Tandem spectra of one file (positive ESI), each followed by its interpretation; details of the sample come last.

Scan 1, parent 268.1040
[101.0597] 0.02 / [118.0863] 0.05 / [121.0647] 0.03 / [136.0618] 1.00 (C5H6N5+) / [137.0457] 0.01 / [152.0568] 0.17 (C5H6N5O+) / [268.1039] 0.10 (precursor)
Call: [M+H]+ of C10H13N5O4; best candidate, uncertain: Adenosine, Nc1ncnc2c1ncn2C1OC(CO)C(O)C1O. Likely class: Purine nucleosides. (p = 0.68). RT 0.5 min.
Chance of each structure for C10H13N5O4 [M+H]+: Adenosine, Nc1ncnc2c1ncn2C1OC(CO)C(O)C1O, p=0.68; not listed, p=0.32

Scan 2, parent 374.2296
[84.0446] 0.02 / [86.0966] 1.00 (C5H12N+) / [130.0498] 0.02 / [132.1018] 0.02 / [199.1804] 0.01 / [225.1237] 0.02 / [234.0921] 0.02 / [243.1341] 0.13 (C11H19N2O4+) / [245.1861] 0.13 (C12H25N2O3+) / [274.0859] 0.08 / [289.0973] 0.34 / [291.1132] 0.03 / [357.1598] 0.18
Call: [M+H]+ of C17H31N3O6; a weak lead is CC(C)CC(NC(=O)C(CC(C)C)NC(=O)CCC(N)C(=O)O)C(=O)O or something close to it. (p = 0.51). RT 2.6 min.
Chance of each structure for C17H31N3O6 [M+H]+: CC(C)CC(NC(=O)C(CC(C)C)NC(=O)CCC(N)C(=O)O)C(=O)O, p=0.41; CCCCC(NC(=O)C(CC(C)C)NC(=O)CCC(N)C(=O)O)C(=O)O, p=0.04; not listed, p=0.55

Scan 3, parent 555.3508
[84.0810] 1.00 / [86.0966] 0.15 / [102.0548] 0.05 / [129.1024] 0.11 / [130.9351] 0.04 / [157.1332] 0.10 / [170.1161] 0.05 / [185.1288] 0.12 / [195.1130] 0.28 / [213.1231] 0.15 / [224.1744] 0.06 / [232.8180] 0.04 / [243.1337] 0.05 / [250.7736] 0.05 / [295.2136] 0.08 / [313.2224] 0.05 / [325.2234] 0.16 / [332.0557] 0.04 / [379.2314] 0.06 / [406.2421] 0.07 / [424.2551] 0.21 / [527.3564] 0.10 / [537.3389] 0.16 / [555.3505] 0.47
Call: Neutral losses: H2O to 537.3389, CO to 527.3564. Fragments with one fitting formula: 129.1024 C6H13N2O+, 102.0548 C4H8NO2+, 86.0966 C5H12N+, 84.0810 C5H10N+. Tentative formulas, best first: C26H47N6O7+, score 0.15. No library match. RT 2.7 min.

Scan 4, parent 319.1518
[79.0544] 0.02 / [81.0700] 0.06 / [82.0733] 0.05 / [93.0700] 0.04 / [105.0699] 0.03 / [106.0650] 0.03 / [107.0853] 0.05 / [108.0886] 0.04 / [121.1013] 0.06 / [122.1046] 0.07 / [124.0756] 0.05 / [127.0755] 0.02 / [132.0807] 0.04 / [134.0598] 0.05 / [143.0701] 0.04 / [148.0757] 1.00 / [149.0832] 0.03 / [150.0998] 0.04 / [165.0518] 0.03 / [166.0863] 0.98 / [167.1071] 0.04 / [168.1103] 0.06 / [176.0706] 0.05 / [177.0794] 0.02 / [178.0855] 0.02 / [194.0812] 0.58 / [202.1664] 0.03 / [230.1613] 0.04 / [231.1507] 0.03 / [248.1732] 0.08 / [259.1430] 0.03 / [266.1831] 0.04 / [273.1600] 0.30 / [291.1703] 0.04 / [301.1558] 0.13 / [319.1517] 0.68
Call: Fragments with one fitting formula: 124.0756 C7H10NO+, 121.1013 C9H13+, 81.0700 C6H9+. No formula scored well. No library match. RT 3.1 min.

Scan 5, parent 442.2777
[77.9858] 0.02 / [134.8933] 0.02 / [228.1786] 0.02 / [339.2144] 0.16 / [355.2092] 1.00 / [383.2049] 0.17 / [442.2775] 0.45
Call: Neutral losses: C3H9N to 383.2049. Tentative formulas, best first: C27H40NO2S+, score 0.85. Top candidate: [M+H]+ of C27H39NO2S. Assuming C27H40NO2S+: fragments: 383.2049 C24H31O2S+, 355.2092 C23H31OS+, 339.2144 C23H31S+. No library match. RT 3.1 min.

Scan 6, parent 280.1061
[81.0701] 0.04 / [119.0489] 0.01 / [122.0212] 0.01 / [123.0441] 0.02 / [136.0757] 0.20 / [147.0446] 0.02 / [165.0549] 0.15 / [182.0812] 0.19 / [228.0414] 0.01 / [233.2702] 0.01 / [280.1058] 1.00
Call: Fragments with one fitting formula: 136.0757 C8H10NO+, 123.0441 C7H7O2+, 81.0701 C6H9+. Tentative formulas, best first: C14H15N3NaO2+, score 0.08. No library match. RT 3.1 min.

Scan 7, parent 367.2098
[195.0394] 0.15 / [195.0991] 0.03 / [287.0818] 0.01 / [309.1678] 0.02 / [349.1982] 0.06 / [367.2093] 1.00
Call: Ion formula probably C18H32NaO6+. A better scan would help confirm this. RT 3.2 min.

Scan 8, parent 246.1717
[79.0546] 0.01 / [81.0703] 0.02 / [93.0700] 0.02 / [95.0489] 0.05 (C6H7O+) / [95.0856] 0.03 / [105.0700] 0.01 / [107.0194] 0.01 / [109.0642] 0.01 / [109.1012] 1.00 (C8H13+) / [119.0855] 0.07 (C9H11+) / [122.9472] 0.01 / [123.1169] 0.28 (C9H15+) / [127.1118] 0.78 (C8H15O+) / [133.1009] 0.05 (C10H13+) / [137.0961] 0.15 (C9H13O+) / [143.0860] 0.01 / [144.0890] 0.02 / [146.1049] 0.01 / [151.1119] 0.05 (C10H15O+ (C2H9NO3 lost)) / [155.1068] 0.11 (C9H15O2+ (C3H9NO2 lost)) / [158.1038] 0.01 / [159.2001] 0.01 / [161.0962] 0.12 (C11H13O+ (CH11NO3 lost)) / [169.1222] 0.02 / [173.1174] 0.19 (C9H17O3+ (C3H7NO lost)) / [179.1067] 0.42 (C11H15O2+ (CH9NO2 lost)) / [183.1380] 0.04 (C11H19O2+ (CH5NO2 lost)) / [186.1356] 0.02 / [197.1172] 0.89 (C11H17O3+ (CH7NO lost)) / [211.1331] 0.25 (C12H19O3+ (H2O + NH3 lost)) / [228.1464] 0.02 / [229.1431] 0.03
Call: A weak lead: FA 11:2;O2 methyl ester, C12H20O4, [M+NH4]+. (p = 0.50). RT 3.4 min.

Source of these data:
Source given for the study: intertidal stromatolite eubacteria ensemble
MS platform: Q Exactive
Study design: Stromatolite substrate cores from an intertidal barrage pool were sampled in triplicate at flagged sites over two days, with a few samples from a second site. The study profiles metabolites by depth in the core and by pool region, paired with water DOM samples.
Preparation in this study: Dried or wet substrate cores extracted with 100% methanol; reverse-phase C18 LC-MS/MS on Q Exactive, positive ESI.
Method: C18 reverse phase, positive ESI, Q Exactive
Setting: Lower of pool
Core depth: top
Extract: methanol (100%)
Time: day 2
Material: stromatolite substrate core
Dataset: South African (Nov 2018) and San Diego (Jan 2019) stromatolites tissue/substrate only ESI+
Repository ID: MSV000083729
